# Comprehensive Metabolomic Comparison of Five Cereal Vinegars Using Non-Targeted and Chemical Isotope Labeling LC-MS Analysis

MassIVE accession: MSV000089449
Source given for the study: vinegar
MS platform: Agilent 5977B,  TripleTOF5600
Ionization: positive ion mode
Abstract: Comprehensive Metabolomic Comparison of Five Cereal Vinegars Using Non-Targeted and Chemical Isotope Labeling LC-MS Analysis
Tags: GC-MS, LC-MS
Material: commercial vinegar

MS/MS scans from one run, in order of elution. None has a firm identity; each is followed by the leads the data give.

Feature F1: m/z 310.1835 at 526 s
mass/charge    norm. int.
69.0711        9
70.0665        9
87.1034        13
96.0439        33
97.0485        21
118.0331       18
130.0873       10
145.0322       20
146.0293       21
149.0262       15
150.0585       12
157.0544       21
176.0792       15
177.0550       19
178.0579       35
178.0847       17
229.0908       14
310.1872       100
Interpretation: Ion formula probably C16H25N2O4+. What was isolated is the M+1 isotope of that ion.

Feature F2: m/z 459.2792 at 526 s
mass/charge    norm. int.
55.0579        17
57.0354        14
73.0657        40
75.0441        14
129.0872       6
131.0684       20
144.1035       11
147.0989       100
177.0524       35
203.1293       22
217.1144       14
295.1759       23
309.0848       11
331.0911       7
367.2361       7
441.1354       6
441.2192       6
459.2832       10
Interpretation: The ion is C20H43O11+. Another ion of the same compound would help confirm this. Some main peaks are unassigned, so the spectrum may be mixed.

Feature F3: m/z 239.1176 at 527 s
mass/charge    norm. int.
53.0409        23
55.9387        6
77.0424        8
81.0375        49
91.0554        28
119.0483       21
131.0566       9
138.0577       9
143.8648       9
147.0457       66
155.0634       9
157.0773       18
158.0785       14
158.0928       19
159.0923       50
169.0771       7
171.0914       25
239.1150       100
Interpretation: Fragments with one fitting formula: 91.0554 C7H7+. Often a marker: 91.0554 (benzyl or tropylium); isomers are possible.
